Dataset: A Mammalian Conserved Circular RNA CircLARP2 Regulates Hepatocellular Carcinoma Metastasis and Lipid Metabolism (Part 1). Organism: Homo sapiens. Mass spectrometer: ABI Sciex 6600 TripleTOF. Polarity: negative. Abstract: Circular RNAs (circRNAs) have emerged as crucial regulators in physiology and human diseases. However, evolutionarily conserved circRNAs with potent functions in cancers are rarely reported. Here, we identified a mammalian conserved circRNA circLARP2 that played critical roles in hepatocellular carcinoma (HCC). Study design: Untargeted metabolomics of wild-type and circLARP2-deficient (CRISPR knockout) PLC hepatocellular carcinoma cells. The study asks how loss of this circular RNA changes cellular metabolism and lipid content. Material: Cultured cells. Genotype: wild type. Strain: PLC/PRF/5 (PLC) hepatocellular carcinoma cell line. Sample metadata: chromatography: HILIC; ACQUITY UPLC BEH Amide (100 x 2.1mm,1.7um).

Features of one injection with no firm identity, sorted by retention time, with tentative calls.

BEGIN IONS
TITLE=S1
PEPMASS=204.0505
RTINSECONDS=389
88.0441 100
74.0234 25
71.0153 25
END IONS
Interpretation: Ion formula probably C7H10NO6-. A better scan would help confirm this. Some main peaks are unassigned, so the spectrum may be mixed.

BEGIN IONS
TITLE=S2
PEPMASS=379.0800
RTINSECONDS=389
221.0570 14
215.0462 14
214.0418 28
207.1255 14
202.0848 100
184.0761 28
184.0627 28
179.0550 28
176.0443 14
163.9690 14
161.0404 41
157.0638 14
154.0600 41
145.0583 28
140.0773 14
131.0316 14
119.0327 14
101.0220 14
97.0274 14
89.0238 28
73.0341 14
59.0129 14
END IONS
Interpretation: Small ions: 89.0238 C3H5O3-, 59.0129 C2H3O2-. No confident formula. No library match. The spectrum may be mixed.

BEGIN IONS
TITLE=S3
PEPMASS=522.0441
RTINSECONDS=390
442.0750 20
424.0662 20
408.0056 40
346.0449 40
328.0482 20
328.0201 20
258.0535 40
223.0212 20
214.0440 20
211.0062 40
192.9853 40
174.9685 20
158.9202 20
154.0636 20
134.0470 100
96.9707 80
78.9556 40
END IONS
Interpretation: Neutral losses: HPO3 to 442.0750, H3PO4 to 424.0662. No confident formula. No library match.

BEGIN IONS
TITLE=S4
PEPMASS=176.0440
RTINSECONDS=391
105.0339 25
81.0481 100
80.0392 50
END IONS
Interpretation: Composition C6H7N3NaO2-; not identified further. Another ion of the same compound would help confirm this. Some main peaks are unassigned, so the spectrum may be mixed.

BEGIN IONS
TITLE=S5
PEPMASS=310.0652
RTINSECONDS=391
176.0518 8 C7H8F2NO2-
176.0387 12
155.0662 80
155.0330 4 C5H6F3O2-
154.0635 100 C3H9FN3O3-
140.0124 4
138.0375 12 C4H6F2NO2-
137.0504 4
137.0323 12 C4H4F3N2-
136.0554 12 C8H7FN-
133.0094 4
128.0315 4
111.0789 4
110.0742 12
109.0461 4
109.0402 8 C5H5N2O-
108.0594 4
94.0512 16 C2H8NO3-
93.0442 8
89.0185 4
81.0456 4
72.9909 4 F3O-
71.0129 8 C3H3O2-
68.0360 4
67.0303 4
41.9990 4 CNO-
END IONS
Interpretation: Ion formula probably C10H11F3N3O5-. Another ion of the same compound would help confirm this. (p = 0.61)

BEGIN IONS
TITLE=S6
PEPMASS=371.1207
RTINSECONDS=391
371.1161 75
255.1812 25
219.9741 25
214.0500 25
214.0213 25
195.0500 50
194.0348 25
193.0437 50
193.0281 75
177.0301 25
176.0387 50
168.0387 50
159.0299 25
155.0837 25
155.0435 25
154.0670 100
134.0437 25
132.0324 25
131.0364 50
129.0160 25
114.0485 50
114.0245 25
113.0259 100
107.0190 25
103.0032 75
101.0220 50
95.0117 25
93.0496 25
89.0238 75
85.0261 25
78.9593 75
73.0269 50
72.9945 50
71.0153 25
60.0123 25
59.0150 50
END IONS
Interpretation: Small ions: 103.0032 C3H3O4-, 89.0238 C3H5O3-, 59.0150 C2H3O2-. No confident formula. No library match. The spectrum may be mixed.

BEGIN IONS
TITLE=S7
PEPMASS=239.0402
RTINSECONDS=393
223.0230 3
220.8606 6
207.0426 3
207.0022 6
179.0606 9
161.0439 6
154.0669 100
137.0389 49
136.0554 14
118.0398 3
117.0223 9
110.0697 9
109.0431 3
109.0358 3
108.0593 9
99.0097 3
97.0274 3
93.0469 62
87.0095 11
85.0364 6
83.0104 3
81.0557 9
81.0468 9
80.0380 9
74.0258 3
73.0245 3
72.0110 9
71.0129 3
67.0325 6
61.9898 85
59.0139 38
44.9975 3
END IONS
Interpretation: Composition C7H11O9-; not identified further. Another ion of the same compound would help confirm this. Some main peaks are unassigned, so the spectrum may be mixed.

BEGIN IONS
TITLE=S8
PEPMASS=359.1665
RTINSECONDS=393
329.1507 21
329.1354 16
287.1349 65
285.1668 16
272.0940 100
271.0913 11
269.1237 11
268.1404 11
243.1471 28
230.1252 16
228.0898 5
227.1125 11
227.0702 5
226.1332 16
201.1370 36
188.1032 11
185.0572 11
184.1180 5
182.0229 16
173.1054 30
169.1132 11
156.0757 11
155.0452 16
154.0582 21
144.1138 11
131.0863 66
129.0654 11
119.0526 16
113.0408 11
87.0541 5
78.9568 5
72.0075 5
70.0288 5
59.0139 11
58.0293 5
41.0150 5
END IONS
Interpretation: Neutral losses: C2H2O3 to 285.1668, C5H7NO3 to 230.1252. Small ions: 131.0863 C10H11-, 113.0408 C9H5-, 70.0288 C3H4NO-, 59.0139 C2H3O2-, 58.0293 C2H4NO-. No confident formula. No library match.
